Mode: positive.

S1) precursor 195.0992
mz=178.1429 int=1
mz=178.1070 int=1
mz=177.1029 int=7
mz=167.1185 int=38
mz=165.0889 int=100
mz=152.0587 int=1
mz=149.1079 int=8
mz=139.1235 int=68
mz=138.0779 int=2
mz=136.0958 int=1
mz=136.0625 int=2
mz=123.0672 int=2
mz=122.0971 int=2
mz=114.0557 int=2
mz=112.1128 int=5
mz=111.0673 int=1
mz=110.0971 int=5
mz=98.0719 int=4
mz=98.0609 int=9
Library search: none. No formula scored well. Mass differences fit CH2O to 165.0889. Small ions: 149.1079 C9H13N2+. tR 2.1 min.

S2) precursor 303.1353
mz=303.1361 int=77 (precursor)
mz=286.0834 int=2
mz=285.1245 int=100 (C16H17N2O3+ (H2O lost))
mz=275.0697 int=3
mz=267.1131 int=4
mz=262.1276 int=90
mz=261.1243 int=14 (C14H17N2O3+ (C2H2O lost))
mz=249.1036 int=2
mz=241.0882 int=1
mz=234.1330 int=5
mz=225.1035 int=5 (C14H13N2O+ (C2H6O3 lost))
mz=224.0954 int=2
mz=207.0925 int=10 (C14H11N2+ (C2H8O4 lost))
mz=195.0924 int=73 (C13H11N2+)
mz=182.0841 int=1
mz=156.0861 int=4
mz=155.0823 int=4 (C7H11N2O2+)
mz=154.0738 int=2
mz=147.0448 int=2
mz=137.0797 int=28
mz=137.0604 int=34 (C8H9O2+)
mz=136.0763 int=33 (C8H10NO+)
mz=128.9989 int=2
mz=120.0448 int=2
mz=108.0531 int=3
mz=107.0499 int=6 (C7H7O+)
mz=99.0641 int=4
mz=98.0609 int=9 (C5H8NO+)
Tentatively Aspergillspin B, OCC(O)C(O)CC(O)c1nccc2c1[nH]c1ccccc12 or a related isomer (C16H18N2O4, [M+H]+). tR 2.4 min.
Ranked candidates for C16H18N2O4 [M+H]+: Aspergillspin B, OCC(O)C(O)CC(O)c1nccc2c1[nH]c1ccccc12, p=36% | other, p=64%

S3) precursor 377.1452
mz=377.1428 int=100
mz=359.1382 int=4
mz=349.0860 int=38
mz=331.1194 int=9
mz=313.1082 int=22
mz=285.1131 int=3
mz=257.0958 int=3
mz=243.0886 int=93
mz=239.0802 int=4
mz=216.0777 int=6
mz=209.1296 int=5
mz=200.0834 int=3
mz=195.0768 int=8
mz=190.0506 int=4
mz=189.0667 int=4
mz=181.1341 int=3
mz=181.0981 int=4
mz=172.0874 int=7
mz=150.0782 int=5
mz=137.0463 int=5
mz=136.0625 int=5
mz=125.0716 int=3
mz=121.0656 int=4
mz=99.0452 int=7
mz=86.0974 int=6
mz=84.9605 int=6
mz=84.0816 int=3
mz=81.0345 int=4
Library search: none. No formula scored well. Small ions: 172.0874 C10H10N3+, 150.0782 C6H8N5+, 137.0463 C5H5N4O+, 136.0625 C5H6N5+, 86.0974 C5H12N+. tR 2.7 min.

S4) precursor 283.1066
mz=283.1080 int=100 (precursor)
mz=266.1507 int=8
mz=266.0940 int=9
mz=265.1922 int=5
mz=265.1004 int=13
mz=251.1034 int=4
mz=248.1652 int=5
mz=238.1602 int=6
mz=238.1226 int=6
mz=223.1461 int=4
mz=222.1037 int=4
mz=195.1497 int=9
mz=185.1295 int=5
mz=177.0893 int=5
mz=173.0555 int=6
mz=167.0573 int=4
mz=153.1028 int=5 (C8H13N2O+)
mz=153.0663 int=8 (C7H9N2O2+)
mz=152.1077 int=4 (C9H14NO+)
mz=151.0873 int=6 (C8H11N2O+)
mz=144.0449 int=7 (C9H6NO+)
mz=137.0666 int=9
mz=136.0624 int=14
mz=133.0865 int=20
mz=99.0925 int=27 (C5H11N2+)
mz=89.0606 int=45
mz=86.0974 int=9 (C5H12N+)
mz=82.0660 int=4 (C5H8N+)
Likely cyclo(tyrosyl-prolyl), O=C1NC(Cc2ccc(O)cc2)C(=O)N2CCCC12 or a close isomer (C14H16N2O3, [M+Na]+). Likely class: Carboxylic acids and derivatives. This ion alone may not settle the call. tR 2.4 min.

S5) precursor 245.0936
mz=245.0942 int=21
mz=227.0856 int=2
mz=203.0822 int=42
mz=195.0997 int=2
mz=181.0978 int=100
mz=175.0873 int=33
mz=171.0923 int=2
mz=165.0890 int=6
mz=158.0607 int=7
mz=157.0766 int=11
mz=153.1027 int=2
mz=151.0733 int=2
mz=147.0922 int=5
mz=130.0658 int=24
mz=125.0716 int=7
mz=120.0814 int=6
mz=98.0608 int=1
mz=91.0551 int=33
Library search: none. Formula candidates: C13H13N2O3+ 0.89. The first would be C13H12N2O3 as [M+H]+. If C13H13N2O3+: fragment formulas: 203.0822 C11H11N2O2+, 175.0873 C10H11N2O+, 158.0607 C10H8NO+, 157.0766 C10H9N2+, 147.0922 C9H11N2+, 130.0658 C9H8N+, 125.0716 C6H9N2O+, 120.0814 C8H10N+, 91.0551 C7H7+. Mass differences fit C2H2O to 203.0822. tR 2.0 min.

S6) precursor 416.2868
mz=416.2876 int=11 (precursor)
mz=371.2292 int=59 (C16H35O9+ (C2H7N lost))
mz=327.2027 int=5 (C14H31O8+ (C4H11NO lost))
mz=283.1762 int=7 (C12H27O7+)
mz=265.1654 int=1
mz=257.1019 int=65
mz=239.1497 int=3
mz=235.1196 int=1
mz=221.1396 int=5 (C10H21O5+)
mz=195.1246 int=1
mz=191.0920 int=1
mz=182.1017 int=1
mz=181.0978 int=3
mz=177.1129 int=32 (C8H17O4+)
mz=175.0981 int=1
mz=160.1704 int=6 (C9H22NO+)
mz=147.0642 int=1
mz=146.0605 int=2
mz=133.0866 int=92 (C6H13O3+)
mz=131.0710 int=3
mz=107.0711 int=2
mz=103.0398 int=6 (C4H7O3+)
mz=89.0606 int=100 (C4H9O2+)
mz=87.0450 int=3
mz=86.0609 int=1
mz=84.0817 int=2
C18H42NO9+; most likely C18H38O9 as [M+NH4]+. No structure assigned. Likely class: Organooxygen compounds. tR 2.6 min.
Ranked candidates for C18H38O9 [M+NH4]+: 3,6,9,12,15,18,21,24-octaoxahexacosan-1-ol, CCOCCOCCOCCOCCOCCOCCOCCOCCO, p=41% | other, p=59%

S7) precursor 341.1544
mz=293.1342 int=10 (C10H18N6NaO3+ (CH4O2 lost))
mz=279.1185 int=100 (C9H16N6NaO3+ (C2H6O2 lost))
mz=249.1079 int=11 (C8H14N6NaO2+ (C3H8O3 lost))
mz=219.0973 int=3
mz=217.0816 int=8
mz=211.1449 int=4
mz=139.0982 int=1
mz=131.1185 int=13 (C6H15N2O+)
mz=122.0720 int=2
Best ion formula, uncertain: C11H22N6NaO5+. tR 2.9 min.
Ranked candidates for C11H22N6O5 [M+Na]+: COCNc1nc(N(CO)COC)nc(N(CO)COC)n1, p=35% | other, p=65%

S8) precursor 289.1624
mz=289.1594 int=5
mz=285.0589 int=5
mz=257.1365 int=4 (C9H17N6O3+ (CH4O lost))
mz=257.0798 int=3
mz=255.0662 int=3
mz=248.0748 int=2
mz=239.1258 int=6 (C9H15N6O2+ (CH6O2 lost))
mz=229.1011 int=1
mz=227.1259 int=6 (C8H15N6O2+ (C2H6O2 lost))
mz=225.1102 int=13 (C8H13N6O2+ (C2H8O2 lost))
mz=207.0996 int=3
mz=195.0997 int=90 (C7H11N6O+ (C3H10O3 lost))
mz=182.1013 int=1
mz=181.0979 int=16
mz=181.0834 int=7
mz=177.0889 int=5 (C7H9N6+)
mz=165.0889 int=100
mz=163.0733 int=53
mz=152.0712 int=3
mz=151.0733 int=41
mz=125.0717 int=1
C10H21N6O4+; most likely C10H20N6O4 as [M+H]+. No structure assigned. tR 2.6 min.
Ranked candidates for C10H20N6O4 [M+H]+: COCNc1nc(NCOC)nc(N(CO)COC)n1, p=33% | COCN(CO)c1nc(N)nc(N(COC)COC)n1, p=23% | other, p=44%

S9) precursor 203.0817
mz=203.0820 int=60 (precursor)
mz=186.1128 int=3
mz=185.1077 int=1
mz=185.0716 int=3
mz=158.0605 int=2
mz=157.0764 int=1
mz=155.0819 int=37
mz=144.0447 int=1
mz=130.0655 int=3
mz=127.0869 int=6
mz=127.0507 int=100 (C5H7N2O2+ (C6H4 lost))
mz=121.0653 int=4 (C8H9O+ (C3H2N2O lost))
mz=121.0290 int=23 (C7H5O2+ (C4H6N2 lost))
mz=118.0656 int=1
mz=110.0606 int=2
mz=109.0766 int=9
mz=99.0560 int=3
mz=83.0612 int=13 (C4H7N2+)
C11H11N2O2+; most likely C11H10N2O2 as [M+H]+. No structure assigned. tR 2.0 min.
Ranked candidates for C11H10N2O2 [M+H]+: (4-hydroxyphenyl)-(1-methylimidazol-2-yl)methanone, Cn1ccnc1C(=O)c1ccc(O)cc1, p=19% | 3-(furan-2-yl)-1-(1-methylimidazol-2-yl)prop-2-en-1-one, Cn1ccnc1C(=O)C=Cc1ccco1, p=9% | Cn1ccnc1C(=O)c1ccccc1O (in silico), p=4% | other, p=68%

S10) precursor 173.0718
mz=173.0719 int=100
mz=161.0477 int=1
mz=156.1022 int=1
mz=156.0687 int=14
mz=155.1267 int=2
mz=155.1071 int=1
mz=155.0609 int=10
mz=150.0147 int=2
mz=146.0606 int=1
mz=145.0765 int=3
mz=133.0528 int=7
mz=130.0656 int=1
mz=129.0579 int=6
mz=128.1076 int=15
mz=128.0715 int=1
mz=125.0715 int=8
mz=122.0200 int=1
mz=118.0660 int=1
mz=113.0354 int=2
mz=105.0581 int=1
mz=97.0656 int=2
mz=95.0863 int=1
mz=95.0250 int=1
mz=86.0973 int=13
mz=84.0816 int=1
C10H9N2O+; most likely C10H8N2O as [M+H]+. No structure assigned. tR 2.1 min.

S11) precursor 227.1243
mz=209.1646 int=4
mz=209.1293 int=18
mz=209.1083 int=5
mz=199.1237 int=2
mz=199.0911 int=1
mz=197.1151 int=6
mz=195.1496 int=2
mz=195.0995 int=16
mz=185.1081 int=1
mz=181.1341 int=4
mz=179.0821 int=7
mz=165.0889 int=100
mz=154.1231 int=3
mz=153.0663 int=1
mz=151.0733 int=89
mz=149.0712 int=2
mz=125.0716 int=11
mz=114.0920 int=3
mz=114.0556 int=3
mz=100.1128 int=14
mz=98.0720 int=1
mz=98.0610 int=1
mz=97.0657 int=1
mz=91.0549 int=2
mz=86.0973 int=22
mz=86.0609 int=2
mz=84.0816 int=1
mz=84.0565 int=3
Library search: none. No formula scored well. tR 2.1 min.

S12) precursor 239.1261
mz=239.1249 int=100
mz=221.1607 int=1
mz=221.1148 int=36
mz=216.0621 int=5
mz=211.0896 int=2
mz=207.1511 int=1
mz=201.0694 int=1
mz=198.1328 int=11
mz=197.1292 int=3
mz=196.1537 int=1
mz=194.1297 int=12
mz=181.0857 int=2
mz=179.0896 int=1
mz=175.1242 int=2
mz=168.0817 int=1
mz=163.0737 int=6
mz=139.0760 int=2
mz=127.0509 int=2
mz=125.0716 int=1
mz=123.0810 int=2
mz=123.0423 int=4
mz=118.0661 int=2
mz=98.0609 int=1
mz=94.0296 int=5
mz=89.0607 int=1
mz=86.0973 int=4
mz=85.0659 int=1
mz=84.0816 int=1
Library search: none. No formula scored well. Mass differences fit H2O to 221.1148. Small ions: 86.0973 C5H12N+. tR 2.5 min.

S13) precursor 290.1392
mz=290.1418 int=54 (precursor)
mz=273.0629 int=8
mz=272.1286 int=13 (C16H18NO3+ (H2O lost))
mz=267.1189 int=17
mz=258.1133 int=62 (C15H16NO3+ (CH4O lost))
mz=249.1095 int=8
mz=244.1095 int=22
mz=229.1107 int=100 (C14H15NO2+•)
mz=228.1029 int=23 (C14H14NO2+ (C2H6O2 lost))
mz=227.0707 int=6 (C14H11O3+ (C2H9NO lost))
mz=196.1033 int=21
mz=195.1000 int=8
mz=183.1136 int=18
mz=179.1071 int=7 (C11H15O2+)
mz=176.0763 int=7
mz=166.0937 int=17
mz=165.0891 int=12
mz=164.0672 int=26
mz=163.0737 int=9
mz=158.0639 int=13
mz=155.1185 int=28
mz=151.0734 int=8
mz=149.0584 int=6
mz=141.0375 int=22
mz=127.1236 int=9
mz=111.0271 int=8
mz=107.0499 int=13 (C7H7O+)
mz=99.0926 int=10
Best ion formula, uncertain: C16H20NO4+. tR 2.8 min.

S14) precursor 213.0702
mz=213.0700 int=100 (precursor)
mz=195.1142 int=1
mz=185.0749 int=11 (C8H13N2OS+ (CO lost))
mz=181.1344 int=1
mz=181.0802 int=1
mz=167.1187 int=1
mz=167.0820 int=2 (C8H11N2O2+ (CH2S lost))
mz=157.0799 int=2 (C7H13N2S+ (C2O2 lost))
mz=156.0481 int=1 (C7H10NOS+ (C2H3NO lost))
mz=151.0732 int=6
mz=140.1075 int=2
mz=139.0871 int=3 (C7H11N2O+ (C2H2OS lost))
mz=125.0714 int=1
mz=116.0173 int=1
mz=115.0761 int=1
mz=114.0557 int=2 (C5H8NO2+ (C4H5NS lost))
mz=100.0763 int=1
mz=99.0924 int=1 (C5H11N2+)
mz=98.0608 int=8 (C5H8NO+)
mz=88.0224 int=26 (C3H6NS+)
mz=86.0610 int=1 (C4H8NO+)
Tentatively 5-thia-1,7-diazatricyclo[7.3.0.03,7]dodecane-2,8-dione, O=C1C2CSCN2C(=O)C2CCCN12 or a related isomer (C9H12N2O2S, [M+H]+). tR 2.1 min.
Ranked candidates for C9H12N2O2S [M+H]+: 5-thia-1,7-diazatricyclo[7.3.0.03,7]dodecane-2,8-dione, O=C1C2CSCN2C(=O)C2CCCN12, p=58% | other, p=42%

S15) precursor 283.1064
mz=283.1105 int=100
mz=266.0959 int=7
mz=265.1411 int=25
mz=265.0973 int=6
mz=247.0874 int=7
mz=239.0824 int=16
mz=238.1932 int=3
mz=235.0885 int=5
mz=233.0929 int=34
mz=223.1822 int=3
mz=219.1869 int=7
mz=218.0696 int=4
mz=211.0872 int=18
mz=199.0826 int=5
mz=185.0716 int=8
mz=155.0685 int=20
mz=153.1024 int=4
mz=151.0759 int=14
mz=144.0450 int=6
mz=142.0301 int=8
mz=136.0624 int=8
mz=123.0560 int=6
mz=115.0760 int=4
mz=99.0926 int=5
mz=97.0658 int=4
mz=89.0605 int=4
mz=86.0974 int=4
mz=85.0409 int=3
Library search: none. No formula scored well. Small ions: 136.0624 C5H6N5+, 123.0560 C6H7N2O+, 115.0760 C6H11O2+, 99.0926 C5H11N2+, 97.0658 C6H9O+, 89.0605 C4H9O2+, 86.0974 C5H12N+. tR 2.8 min.

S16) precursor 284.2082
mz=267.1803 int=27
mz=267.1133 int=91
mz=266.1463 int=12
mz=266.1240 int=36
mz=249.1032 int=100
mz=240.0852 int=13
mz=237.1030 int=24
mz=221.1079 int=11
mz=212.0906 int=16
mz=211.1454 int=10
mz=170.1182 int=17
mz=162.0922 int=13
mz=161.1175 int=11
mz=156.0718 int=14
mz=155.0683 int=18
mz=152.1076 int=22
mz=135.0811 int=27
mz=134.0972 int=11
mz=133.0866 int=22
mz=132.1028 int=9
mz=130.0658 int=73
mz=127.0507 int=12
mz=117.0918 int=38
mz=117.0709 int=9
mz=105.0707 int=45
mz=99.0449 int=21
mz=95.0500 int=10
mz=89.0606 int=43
The ion is C12H30NO6+. A better scan would help confirm this. tR 2.9 min.

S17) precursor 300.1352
mz=300.1352 int=49 (precursor)
mz=282.1246 int=100 (C16H16N3O2+ (H2O lost))
mz=272.1400 int=3
mz=264.1136 int=1
mz=254.1296 int=28 (C15H16N3O+ (CH2O2 lost))
mz=207.0773 int=2
mz=185.0716 int=15 (C11H9N2O+)
mz=179.0821 int=11 (C9H11N2O2+)
mz=175.0872 int=38 (C10H11N2O+)
mz=167.0821 int=19 (C8H11N2O2+)
mz=158.0606 int=9 (C10H8NO+)
mz=157.0766 int=39 (C10H9N2+)
mz=155.0820 int=25 (C7H11N2O2+)
mz=150.0793 int=5
mz=149.0715 int=2
mz=146.0606 int=8 (C9H8NO+)
mz=139.0871 int=24 (C7H11N2O+)
mz=137.0716 int=1
mz=134.0607 int=2
mz=132.0450 int=2
mz=130.0656 int=12 (C9H8N+)
mz=125.0715 int=2
mz=120.0814 int=3
mz=113.0716 int=7 (C5H9N2O+)
mz=106.0659 int=2
Tentatively O=C1C2CC3(O)c4ccccc4NC3N2C(=O)C2CCCN12 or a related isomer (C16H17N3O3, [M+H]+). Likely class: Indoles and derivatives. tR 2.9 min.
Ranked candidates for C16H17N3O3 [M+H]+: O=C1C2CC3(O)c4ccccc4NC3N2C(=O)C2CCCN12, p=52% | other, p=48%

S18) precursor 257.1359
mz=243.1187 int=4
mz=239.1192 int=4
mz=234.1133 int=9
mz=229.0975 int=2
mz=227.1255 int=2
mz=225.1245 int=2
mz=225.1088 int=2
mz=212.1289 int=6
mz=211.1442 int=4
mz=197.1294 int=8
mz=195.0998 int=39 (C7H11N6O+ (C2H6O2 lost))
mz=184.1340 int=5
mz=181.0842 int=11 (C6H9N6O+ (C3H8O2 lost))
mz=179.1195 int=2
mz=177.0891 int=2
mz=165.0891 int=100 (C6H9N6+ (C3H8O3 lost))
mz=163.0733 int=76 (C6H7N6+ (C3H10O3 lost))
mz=151.0733 int=100
mz=144.1025 int=3
mz=142.1232 int=6
mz=137.1078 int=3
mz=137.0463 int=9 (C5H5N4O+)
mz=129.0663 int=3
mz=123.0558 int=2
mz=121.0654 int=6
mz=109.0656 int=2
mz=86.0974 int=6 (C5H12N+)
mz=84.0817 int=4 (C5H10N+)
Best ion formula, uncertain: C9H17N6O3+. tR 2.8 min.
Ranked candidates for C9H16N6O3 [M+H]+: COCNc1nc(NCC=O)nc(NCOC)n1, p=11% | N-[4,6-bis(methoxymethylamino)-1,3,5-triazin-2-yl]acetamide, COCNc1nc(NCOC)nc(NC(C)=O)n1, p=5% | other, p=84%

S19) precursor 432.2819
mz=415.2553 int=15 (C18H39O10+ (NH3 lost))
mz=371.2285 int=2
mz=327.2026 int=2
mz=283.1761 int=1
mz=239.1501 int=1
mz=221.1392 int=3
mz=177.1128 int=19 (C8H17O4+ (*CCOCCOCCOCCO))
mz=175.0975 int=1
mz=133.0865 int=67 (C6H13O3+ (*CCOCCOCCO))
mz=131.0708 int=2
mz=89.0606 int=100 (C4H9O2+ (*CCOCCO))
mz=87.0450 int=5 (C4H7O2+)
Likely Nonaethylene glycol, OCCOCCOCCOCCOCCOCCOCCOCCOCCO (C18H38O10, [M+NH4]+). tR 2.8 min.
Ranked candidates for C18H38O10 [M+NH4]+: Nonaethylene glycol, OCCOCCOCCOCCOCCOCCOCCOCCOCCO, p=88% | other, p=12%

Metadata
The study covers: Epicoccum, Bacillus
Instrument: Q Exactive
Study design: Crude extracts of fungal and bacterial strains isolated from citrus trees under high citrus greening (HLB) pressure were profiled by LC-MS. All strains inhibited Liberibacter crescens in vitro. The design has no replicated comparison groups.
Preparation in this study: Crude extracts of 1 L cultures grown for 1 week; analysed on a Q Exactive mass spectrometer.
Material: crude extract of culture
Time: 1 week
Project: Florida Citrus Strains crude extracts - 02212020
Tags: citrus
